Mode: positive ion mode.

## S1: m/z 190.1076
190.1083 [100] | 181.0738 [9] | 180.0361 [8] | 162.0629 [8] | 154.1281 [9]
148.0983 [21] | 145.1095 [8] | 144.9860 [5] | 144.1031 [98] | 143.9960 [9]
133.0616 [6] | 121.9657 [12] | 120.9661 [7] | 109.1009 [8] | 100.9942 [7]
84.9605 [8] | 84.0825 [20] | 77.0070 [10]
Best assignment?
The ion is C8H16NO4+. This scan alone may not settle the call. tR 32 s.

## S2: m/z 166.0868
166.0865 [39] <C9H12NO2+ (precursor)> | 154.0378 [3] | 149.0846 [4] | 149.0624 [5] | 125.9881 [8]
120.0809 [100] <C8H10N+ phenylalanine immonium> | 117.1249 [3] | 84.9617 [12]
What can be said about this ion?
Likely Phenylalanine, NC(Cc1ccccc1)C(=O)O (C9H11NO2, [M+H]+). This scan alone may not settle the call. tR 38 s.
Candidates for C9H11NO2 [M+H]+, with the chance of each: Phenylalanine, NC(Cc1ccccc1)C(=O)O: 78%; not listed: 22%

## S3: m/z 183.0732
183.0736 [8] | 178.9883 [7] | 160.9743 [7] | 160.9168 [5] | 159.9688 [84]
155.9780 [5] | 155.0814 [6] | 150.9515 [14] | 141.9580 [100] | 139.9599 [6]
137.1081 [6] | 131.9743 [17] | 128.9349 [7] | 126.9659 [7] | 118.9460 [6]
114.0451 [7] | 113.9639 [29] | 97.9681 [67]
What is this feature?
Likely inorganic or metal-containing ion. tR 45 s.

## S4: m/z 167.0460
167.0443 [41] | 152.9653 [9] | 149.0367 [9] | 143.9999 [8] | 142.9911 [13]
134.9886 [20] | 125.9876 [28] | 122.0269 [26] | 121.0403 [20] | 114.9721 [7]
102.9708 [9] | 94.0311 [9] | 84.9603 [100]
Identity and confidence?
Likely calcium adduct ion: CaCH11N4O3+. tR 63 s.

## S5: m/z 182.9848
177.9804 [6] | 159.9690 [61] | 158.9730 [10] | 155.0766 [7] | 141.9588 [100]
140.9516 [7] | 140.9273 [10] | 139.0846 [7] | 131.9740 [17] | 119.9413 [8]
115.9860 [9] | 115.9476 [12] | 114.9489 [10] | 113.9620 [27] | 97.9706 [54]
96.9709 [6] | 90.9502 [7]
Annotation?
Likely inorganic or metal-containing ion. tR 64 s.

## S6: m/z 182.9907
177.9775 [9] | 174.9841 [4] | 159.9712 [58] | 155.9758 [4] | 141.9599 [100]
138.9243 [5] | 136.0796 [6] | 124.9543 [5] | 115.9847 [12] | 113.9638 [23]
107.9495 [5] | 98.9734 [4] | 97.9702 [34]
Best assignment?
Likely inorganic or metal-containing ion. tR 87 s.

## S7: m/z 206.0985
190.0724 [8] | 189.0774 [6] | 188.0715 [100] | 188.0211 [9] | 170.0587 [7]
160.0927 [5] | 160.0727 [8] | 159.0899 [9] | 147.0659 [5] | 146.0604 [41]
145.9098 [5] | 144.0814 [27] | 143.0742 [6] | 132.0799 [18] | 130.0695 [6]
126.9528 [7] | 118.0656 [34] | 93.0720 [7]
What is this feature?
By mass alone: 144.0814 C10H10N+, 132.0799 C9H10N+, 118.0656 C8H8N+. tR 93 s.

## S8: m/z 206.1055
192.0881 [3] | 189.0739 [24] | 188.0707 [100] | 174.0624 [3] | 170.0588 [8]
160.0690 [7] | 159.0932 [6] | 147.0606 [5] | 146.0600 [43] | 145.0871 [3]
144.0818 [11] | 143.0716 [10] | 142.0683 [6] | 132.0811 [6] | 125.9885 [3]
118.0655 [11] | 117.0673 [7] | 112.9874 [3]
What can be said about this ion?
By mass alone: 132.0811 C9H10N+. tR 94 s.

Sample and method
Organism: Homo sapiens
Mass spectrometer: maXis impact HD
Preparation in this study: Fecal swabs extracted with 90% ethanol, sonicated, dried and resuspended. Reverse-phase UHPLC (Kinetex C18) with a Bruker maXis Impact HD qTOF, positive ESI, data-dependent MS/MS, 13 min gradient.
Material: stool (fecal swab)
Method: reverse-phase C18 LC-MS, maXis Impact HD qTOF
Extract: 90% ethanol-water
Dataset: American Gut Phase 1 - Metabolomics
Accession: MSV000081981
